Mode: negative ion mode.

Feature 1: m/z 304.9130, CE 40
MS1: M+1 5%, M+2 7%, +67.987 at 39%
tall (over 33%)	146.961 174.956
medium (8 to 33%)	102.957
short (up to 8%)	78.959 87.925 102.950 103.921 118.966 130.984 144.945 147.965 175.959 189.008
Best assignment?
Likely inorganic or metal-containing ion. Retention 89 s.

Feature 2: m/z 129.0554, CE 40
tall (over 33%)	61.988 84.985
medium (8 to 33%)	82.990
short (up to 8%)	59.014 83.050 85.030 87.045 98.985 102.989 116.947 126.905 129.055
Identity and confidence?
The ion is C6H9O3-. Much of the strong signal is not assigned to this ion. The spectrum may be mixed. Retention 89 s.

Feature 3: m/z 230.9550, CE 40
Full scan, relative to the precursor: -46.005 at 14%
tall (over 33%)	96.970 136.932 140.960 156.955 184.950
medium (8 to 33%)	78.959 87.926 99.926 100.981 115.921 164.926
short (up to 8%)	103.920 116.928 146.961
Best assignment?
Likely inorganic or metal-containing ion. Retention 90 s.

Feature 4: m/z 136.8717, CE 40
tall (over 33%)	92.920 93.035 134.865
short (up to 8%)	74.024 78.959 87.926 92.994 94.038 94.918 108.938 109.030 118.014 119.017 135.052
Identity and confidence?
Likely inorganic or metal-containing ion. The spectrum may be mixed. Retention 90 s.

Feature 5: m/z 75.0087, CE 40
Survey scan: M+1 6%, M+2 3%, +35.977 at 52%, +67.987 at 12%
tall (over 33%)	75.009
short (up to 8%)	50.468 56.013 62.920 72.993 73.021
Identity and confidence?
Tentative composition C2H3O3-. Retention 90 s.

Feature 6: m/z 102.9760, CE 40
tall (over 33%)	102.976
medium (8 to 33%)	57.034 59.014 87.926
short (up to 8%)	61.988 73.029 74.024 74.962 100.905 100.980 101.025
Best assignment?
Unknown. The spectrum may be mixed. Retention 91 s.

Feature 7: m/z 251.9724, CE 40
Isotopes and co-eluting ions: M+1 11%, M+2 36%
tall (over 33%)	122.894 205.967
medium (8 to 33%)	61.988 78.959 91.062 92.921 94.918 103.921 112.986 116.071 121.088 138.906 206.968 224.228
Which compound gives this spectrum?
Likely inorganic or metal-containing ion. Retention 92 s.

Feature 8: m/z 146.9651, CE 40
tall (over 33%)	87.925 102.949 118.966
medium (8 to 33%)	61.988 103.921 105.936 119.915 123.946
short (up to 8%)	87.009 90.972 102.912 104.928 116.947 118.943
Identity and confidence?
Likely inorganic or metal-containing ion. The spectrum may be mixed. Retention 93 s.

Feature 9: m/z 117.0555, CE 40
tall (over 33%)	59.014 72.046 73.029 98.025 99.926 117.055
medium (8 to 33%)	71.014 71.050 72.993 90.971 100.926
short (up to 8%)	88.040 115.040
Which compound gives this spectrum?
The ion is C5H9O3-. The spectrum may be mixed. Retention 93 s.
Peak assignments: 59.014 C2H3O2- | 71.014 C3H3O2- | 71.050 C4H7O- | 72.993 C2HO3- | 73.029 C3H5O2- | 117.055 C5H9O3- precursor

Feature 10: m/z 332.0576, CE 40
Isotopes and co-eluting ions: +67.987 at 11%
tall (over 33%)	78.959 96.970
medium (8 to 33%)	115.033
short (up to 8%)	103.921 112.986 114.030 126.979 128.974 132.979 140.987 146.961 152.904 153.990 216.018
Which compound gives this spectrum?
Likely inorganic or metal-containing ion. Retention 94 s.

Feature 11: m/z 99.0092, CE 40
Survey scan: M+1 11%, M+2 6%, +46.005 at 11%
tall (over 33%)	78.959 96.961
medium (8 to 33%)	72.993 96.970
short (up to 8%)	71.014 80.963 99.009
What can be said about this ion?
Likely inorganic or metal-containing ion. Retention 97 s.

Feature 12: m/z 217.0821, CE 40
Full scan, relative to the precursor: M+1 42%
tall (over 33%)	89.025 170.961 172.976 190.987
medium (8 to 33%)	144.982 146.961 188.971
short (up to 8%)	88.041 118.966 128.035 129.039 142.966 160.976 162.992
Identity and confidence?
Unassigned. Retention 99 s.

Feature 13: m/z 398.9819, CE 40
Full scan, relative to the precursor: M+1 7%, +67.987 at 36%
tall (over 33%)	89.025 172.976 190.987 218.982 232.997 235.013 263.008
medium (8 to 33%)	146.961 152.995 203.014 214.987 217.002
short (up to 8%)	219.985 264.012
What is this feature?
Likely inorganic or metal-containing ion. Retention 102 s.

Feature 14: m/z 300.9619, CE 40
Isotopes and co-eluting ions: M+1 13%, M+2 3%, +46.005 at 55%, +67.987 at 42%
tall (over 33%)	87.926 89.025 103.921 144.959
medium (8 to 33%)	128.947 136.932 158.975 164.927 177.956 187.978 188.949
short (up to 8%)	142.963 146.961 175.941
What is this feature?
Likely inorganic or metal-containing ion. Retention 103 s.

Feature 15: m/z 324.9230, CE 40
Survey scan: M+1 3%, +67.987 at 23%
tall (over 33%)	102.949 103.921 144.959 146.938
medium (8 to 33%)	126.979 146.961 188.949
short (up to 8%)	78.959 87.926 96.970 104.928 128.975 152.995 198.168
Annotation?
Likely inorganic or metal-containing ion. Retention 104 s.

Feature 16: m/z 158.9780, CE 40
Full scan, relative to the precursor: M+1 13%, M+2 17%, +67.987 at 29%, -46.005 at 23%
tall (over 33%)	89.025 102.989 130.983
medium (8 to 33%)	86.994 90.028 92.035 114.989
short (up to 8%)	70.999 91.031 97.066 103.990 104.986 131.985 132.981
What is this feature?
Mass differences fit CO to 130.983, CO2 to 114.989. Retention 106 s.

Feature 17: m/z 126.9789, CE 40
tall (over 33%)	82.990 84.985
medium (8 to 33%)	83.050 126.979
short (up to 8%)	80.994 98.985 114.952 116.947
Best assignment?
Mass differences fit CO2 to 82.990. The spectrum may be mixed. Retention 107 s.

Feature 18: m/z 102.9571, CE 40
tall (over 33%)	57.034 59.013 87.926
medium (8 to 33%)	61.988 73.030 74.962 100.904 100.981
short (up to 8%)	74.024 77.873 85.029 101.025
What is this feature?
Unknown. The spectrum may be mixed. Retention 107 s.

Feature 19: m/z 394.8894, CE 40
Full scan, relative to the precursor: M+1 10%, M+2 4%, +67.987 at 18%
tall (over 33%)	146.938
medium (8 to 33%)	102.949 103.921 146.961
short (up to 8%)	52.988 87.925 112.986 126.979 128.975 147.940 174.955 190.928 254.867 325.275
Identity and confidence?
Likely inorganic or metal-containing ion. Retention 109 s.

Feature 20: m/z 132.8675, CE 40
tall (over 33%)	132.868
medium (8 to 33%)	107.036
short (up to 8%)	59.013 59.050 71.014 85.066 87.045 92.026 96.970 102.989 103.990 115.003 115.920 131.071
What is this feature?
No annotation. Retention 110 s.

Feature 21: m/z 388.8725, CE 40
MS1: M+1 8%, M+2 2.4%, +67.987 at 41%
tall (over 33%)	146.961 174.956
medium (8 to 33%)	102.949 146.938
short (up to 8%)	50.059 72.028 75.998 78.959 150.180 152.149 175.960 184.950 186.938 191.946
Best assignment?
Likely inorganic or metal-containing ion. Retention 112 s.

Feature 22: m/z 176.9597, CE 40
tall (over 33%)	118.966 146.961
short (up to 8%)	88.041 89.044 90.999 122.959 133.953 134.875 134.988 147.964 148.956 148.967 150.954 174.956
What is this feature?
Likely inorganic or metal-containing ion. The spectrum may be mixed. Retention 112 s.

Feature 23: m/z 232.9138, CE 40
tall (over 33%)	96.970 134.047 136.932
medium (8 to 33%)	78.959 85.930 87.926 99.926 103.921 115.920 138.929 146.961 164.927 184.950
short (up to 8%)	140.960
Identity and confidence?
Likely inorganic or metal-containing ion. The spectrum may be mixed. Retention 113 s.

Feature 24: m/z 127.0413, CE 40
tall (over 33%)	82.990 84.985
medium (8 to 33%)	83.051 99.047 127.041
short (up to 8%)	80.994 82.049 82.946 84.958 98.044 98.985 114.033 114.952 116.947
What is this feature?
Unknown. The spectrum may be mixed. Retention 114 s.

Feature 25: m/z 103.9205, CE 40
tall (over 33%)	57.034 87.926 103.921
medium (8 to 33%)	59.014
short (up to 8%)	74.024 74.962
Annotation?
Unassigned. Retention 114 s.

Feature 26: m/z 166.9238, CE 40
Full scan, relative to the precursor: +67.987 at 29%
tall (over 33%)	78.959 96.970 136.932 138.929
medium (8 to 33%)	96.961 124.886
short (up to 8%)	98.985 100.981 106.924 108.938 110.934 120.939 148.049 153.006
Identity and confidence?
Likely inorganic or metal-containing ion. Retention 116 s.

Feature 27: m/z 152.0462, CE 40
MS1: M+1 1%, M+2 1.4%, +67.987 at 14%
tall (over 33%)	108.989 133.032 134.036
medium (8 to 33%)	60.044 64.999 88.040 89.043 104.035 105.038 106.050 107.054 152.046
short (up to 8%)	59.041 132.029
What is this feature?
Mass differences fit H2O to 134.036. Retention 120 s.

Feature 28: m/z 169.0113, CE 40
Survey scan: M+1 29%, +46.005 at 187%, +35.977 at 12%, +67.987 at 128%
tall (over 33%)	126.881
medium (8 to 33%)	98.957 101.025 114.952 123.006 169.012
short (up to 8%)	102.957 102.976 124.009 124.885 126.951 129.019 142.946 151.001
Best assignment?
Mass differences fit CH2O2 to 123.006. Retention 122 s.

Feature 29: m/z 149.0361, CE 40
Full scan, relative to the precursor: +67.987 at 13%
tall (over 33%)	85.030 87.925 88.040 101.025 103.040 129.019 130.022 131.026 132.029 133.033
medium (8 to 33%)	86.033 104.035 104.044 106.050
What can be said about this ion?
Tentative composition C5H7O5-. The selected precursor is its M+2 isotope peak. Retention 123 s.

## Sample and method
Organism or sample type: Caenorhabditis elegans
Method: negative mode
Fraction: 4.5-5 min
Treatment: heat shock
This injection: fractionation: fraction 4.5-5 min
Data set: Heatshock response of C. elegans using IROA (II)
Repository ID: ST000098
